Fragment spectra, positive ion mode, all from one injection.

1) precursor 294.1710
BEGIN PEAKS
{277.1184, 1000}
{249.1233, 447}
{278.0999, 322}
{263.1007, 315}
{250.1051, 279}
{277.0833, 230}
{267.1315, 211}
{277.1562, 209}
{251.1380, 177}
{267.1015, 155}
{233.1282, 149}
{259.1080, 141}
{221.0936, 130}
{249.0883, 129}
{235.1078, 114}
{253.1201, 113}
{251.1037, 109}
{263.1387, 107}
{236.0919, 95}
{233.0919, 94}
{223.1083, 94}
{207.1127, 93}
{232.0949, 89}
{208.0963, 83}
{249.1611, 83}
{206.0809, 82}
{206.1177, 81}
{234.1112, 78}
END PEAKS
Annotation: Reads as metal adduct ion. Estimated probability 0.71. RT = 2.0 min

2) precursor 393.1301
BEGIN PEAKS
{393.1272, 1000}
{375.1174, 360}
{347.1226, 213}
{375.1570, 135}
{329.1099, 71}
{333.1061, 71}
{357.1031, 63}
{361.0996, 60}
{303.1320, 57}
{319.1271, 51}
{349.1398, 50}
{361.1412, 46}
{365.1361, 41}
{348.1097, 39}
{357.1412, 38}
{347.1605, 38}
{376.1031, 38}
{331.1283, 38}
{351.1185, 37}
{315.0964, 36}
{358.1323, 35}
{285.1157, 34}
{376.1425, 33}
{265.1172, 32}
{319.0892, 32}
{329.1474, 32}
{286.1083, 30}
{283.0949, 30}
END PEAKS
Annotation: Precursor loses NH3 to 376.1031, C2H2O to 351.1185, CO2 to 349.1398. Formula: undetermined. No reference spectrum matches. RT = 1.9 min

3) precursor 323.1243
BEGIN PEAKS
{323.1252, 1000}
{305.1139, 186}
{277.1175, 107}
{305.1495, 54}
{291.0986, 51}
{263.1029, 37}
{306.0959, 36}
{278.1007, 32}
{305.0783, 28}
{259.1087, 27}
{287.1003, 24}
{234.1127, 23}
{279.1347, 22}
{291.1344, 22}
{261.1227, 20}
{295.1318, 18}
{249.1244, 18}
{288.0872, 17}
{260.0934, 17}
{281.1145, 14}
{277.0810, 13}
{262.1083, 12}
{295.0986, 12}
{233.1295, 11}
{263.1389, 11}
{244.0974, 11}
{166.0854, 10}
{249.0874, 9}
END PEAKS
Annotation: Precursor loses H2O to 305.1139, CH4O to 291.0986, CH2O2 to 277.1175, C2H4O2 to 263.1029. Small ions: 166.0854 C9H12NO2+. Formula: undetermined. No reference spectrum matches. RT = 1.7 min

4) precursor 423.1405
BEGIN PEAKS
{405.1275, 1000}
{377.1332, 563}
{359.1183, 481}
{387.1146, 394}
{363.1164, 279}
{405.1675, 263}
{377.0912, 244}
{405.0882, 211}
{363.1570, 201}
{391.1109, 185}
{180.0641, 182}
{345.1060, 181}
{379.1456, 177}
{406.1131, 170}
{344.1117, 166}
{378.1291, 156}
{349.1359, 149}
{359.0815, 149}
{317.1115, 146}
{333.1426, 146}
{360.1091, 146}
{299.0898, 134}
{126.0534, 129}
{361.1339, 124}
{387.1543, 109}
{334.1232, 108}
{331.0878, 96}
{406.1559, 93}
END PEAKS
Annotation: Precursor loses NH3 to 406.1131, CH2O2 to 377.1332. Formula: undetermined. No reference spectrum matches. RT = 1.8 min

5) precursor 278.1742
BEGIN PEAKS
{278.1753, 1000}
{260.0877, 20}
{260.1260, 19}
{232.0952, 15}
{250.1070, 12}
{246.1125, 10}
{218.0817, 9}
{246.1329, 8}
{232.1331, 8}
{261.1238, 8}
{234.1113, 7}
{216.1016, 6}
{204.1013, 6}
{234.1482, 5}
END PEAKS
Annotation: Ion formula probably C16H24NO3+. A better scan would help confirm this. RT = 2.1 min

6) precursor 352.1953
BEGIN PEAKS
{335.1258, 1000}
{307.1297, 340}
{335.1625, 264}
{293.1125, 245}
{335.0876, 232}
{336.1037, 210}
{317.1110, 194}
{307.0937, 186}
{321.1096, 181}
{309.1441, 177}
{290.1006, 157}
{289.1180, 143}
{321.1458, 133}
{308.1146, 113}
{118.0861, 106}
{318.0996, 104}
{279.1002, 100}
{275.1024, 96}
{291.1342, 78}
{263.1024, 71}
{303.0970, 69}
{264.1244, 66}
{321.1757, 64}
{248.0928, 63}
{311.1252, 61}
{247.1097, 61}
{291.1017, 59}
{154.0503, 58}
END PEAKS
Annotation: The ion is C15H30NO8+. A better scan would help confirm this. Much of the strong signal is not assigned to this ion. RT = 1.9 min

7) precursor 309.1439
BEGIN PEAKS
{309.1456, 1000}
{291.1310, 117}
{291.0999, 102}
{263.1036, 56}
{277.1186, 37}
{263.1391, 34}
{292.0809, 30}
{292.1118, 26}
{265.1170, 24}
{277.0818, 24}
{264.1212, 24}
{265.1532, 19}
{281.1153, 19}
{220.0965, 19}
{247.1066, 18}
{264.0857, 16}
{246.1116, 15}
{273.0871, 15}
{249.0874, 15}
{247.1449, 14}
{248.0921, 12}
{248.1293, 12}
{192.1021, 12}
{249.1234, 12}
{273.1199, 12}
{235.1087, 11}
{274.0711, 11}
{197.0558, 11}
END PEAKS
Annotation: Precursor loses CO2 to 265.1532, CH3NO to 264.1212, C2H7N to 264.0857, CH2O2 to 263.1391. Formula: undetermined. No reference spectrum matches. RT = 1.8 min

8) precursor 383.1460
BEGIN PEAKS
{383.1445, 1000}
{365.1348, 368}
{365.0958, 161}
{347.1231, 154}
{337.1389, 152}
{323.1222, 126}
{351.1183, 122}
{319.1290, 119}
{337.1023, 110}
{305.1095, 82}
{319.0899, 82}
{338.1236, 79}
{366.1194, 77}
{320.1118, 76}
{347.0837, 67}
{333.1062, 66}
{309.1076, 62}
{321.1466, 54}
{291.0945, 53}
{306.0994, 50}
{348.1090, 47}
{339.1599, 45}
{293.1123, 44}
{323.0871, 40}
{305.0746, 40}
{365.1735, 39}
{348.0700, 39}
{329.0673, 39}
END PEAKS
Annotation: Precursor loses H2O to 365.1348, CH4O to 351.1183, 2 H2O to 347.1231, CH2O2 to 337.1389. Formula: undetermined. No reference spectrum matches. RT = 1.8 min

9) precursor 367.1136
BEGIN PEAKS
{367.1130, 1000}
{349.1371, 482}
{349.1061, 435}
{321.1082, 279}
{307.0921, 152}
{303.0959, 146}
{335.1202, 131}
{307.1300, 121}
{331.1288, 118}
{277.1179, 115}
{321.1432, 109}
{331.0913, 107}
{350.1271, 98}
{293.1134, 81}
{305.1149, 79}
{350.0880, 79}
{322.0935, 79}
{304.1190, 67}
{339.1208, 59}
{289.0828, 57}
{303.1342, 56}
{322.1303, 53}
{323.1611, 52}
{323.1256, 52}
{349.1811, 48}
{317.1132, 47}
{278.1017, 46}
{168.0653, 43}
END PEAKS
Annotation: Ion formula probably C16H19N2O8+. A better scan would help confirm this. RT = 1.8 min

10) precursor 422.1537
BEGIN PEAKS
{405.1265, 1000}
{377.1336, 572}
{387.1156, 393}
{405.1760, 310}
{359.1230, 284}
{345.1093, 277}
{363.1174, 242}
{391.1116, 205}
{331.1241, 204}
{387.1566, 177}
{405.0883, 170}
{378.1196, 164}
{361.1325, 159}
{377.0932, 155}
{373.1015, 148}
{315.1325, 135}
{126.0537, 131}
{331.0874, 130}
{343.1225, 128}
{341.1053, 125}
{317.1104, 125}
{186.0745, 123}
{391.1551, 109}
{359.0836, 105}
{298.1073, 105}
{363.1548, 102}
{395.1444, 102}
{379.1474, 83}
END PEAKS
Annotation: Precursor loses NH3 to 405.1265, CH5N to 391.1116, H2O + NH3 to 387.1156. Formula: undetermined. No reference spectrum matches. RT = 1.8 min

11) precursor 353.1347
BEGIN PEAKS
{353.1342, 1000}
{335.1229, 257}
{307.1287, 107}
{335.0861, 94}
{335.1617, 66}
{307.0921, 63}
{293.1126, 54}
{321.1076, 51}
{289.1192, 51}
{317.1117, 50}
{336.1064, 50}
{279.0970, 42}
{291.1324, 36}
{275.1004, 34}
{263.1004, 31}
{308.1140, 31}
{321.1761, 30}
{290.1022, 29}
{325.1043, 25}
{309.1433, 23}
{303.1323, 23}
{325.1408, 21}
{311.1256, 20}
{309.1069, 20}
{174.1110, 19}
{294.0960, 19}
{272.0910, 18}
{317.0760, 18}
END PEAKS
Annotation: Precursor loses H2O to 335.1229, CH2O2 to 307.1287, C2H6O to 307.0921, C2H4O2 to 293.1126. Formula: undetermined. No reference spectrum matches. RT = 1.7 min

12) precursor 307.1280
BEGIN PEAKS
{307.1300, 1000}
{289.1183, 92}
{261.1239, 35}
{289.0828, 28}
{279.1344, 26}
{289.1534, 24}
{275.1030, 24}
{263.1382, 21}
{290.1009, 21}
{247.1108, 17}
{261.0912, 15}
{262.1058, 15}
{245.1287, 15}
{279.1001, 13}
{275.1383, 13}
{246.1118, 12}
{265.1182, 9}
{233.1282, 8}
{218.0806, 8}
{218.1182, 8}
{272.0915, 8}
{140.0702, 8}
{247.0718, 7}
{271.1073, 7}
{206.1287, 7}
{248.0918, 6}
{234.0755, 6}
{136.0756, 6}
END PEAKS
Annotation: Precursor loses NH3 to 290.1009, CO2 to 263.1382, CH3NO to 262.1058. Small ions: 140.0702 C7H10NO2+. Formula: undetermined. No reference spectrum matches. RT = 2.0 min

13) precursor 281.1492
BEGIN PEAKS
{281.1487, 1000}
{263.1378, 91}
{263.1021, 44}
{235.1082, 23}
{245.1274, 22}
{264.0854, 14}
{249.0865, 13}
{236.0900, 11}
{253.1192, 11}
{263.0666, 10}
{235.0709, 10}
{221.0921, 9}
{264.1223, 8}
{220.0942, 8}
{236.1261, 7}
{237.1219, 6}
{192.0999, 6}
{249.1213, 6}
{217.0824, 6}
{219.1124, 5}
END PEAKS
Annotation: Precursor loses H2O to 263.1378, 2 H2O to 245.1274, C2H7N to 236.0900. Formula: undetermined. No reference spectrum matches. RT = 1.7 min

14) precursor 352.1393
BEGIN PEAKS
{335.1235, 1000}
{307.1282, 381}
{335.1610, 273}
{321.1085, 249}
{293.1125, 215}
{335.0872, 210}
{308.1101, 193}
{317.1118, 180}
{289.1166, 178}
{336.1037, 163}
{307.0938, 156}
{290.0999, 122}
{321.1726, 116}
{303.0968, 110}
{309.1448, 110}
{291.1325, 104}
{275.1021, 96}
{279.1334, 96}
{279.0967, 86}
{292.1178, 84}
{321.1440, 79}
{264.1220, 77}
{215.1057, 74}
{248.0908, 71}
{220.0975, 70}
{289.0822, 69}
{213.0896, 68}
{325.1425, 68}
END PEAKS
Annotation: Reads as metal adduct ion. Estimated probability 0.62. RT = 2.1 min

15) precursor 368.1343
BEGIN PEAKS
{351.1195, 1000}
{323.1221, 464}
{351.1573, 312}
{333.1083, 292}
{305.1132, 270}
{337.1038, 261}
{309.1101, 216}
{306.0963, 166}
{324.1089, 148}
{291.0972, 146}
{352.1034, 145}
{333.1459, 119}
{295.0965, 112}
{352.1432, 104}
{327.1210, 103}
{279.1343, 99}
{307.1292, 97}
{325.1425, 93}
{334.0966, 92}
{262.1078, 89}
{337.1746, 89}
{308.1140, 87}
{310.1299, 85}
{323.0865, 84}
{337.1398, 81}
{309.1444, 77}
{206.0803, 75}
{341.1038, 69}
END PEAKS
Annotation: Reads as metal adduct ion. Estimated probability 0.70. RT = 1.9 min

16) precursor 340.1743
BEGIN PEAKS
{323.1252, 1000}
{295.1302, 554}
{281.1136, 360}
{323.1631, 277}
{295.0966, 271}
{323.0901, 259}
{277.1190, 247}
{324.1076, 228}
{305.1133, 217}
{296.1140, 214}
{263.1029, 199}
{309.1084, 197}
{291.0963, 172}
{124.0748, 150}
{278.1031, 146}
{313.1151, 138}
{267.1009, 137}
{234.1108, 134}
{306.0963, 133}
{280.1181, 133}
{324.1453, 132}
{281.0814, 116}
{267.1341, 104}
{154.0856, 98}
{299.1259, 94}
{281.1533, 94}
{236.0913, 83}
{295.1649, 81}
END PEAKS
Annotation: Small ions: 154.0856 C8H12NO2+, 124.0748 C7H10NO+. Formula: undetermined. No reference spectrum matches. RT = 2.0 min

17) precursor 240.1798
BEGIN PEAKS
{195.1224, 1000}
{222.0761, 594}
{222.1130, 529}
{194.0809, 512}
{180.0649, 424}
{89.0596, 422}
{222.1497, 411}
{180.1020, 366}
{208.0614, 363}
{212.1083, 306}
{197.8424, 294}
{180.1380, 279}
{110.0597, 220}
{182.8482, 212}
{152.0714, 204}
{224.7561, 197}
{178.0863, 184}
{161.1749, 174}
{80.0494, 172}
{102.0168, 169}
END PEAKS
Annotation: The ion is C10H26NO5+. A better scan would help confirm this. RT = 1.7 min

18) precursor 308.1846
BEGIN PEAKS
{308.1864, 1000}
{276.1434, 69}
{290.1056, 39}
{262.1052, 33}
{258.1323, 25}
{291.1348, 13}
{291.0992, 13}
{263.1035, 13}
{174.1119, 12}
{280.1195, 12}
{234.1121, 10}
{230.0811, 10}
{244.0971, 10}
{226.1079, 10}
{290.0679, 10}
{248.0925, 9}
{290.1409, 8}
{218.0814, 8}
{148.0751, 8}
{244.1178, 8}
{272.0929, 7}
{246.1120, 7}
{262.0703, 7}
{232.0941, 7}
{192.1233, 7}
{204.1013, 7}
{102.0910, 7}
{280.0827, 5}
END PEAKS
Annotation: Reads as calcium adduct ion (CaC12H29N4ONa+). Estimated probability 0.60. RT = 1.8 min

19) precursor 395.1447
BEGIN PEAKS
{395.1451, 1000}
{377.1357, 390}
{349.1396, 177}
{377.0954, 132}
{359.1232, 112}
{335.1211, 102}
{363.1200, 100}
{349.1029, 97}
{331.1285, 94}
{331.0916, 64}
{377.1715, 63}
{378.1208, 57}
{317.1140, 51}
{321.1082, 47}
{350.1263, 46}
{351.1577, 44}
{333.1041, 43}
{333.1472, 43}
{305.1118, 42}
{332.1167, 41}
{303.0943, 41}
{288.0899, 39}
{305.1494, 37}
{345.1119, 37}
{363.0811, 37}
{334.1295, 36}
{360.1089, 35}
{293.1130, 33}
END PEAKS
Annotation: Precursor loses 2 H2O to 359.1232, CH2O2 to 349.1396, C2H6O to 349.1029, CH2O2 + H2O to 331.1285. Formula: undetermined. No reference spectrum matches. RT = 1.8 min

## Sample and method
Source given for the study: environmental samples
MS platform: Q Exactive
This injection: material: deep seawater dissolved organic matter; setting: California Current Ecosystem, deep water (>500 m)
Data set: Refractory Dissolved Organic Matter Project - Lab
Tags: dissolved organic matter
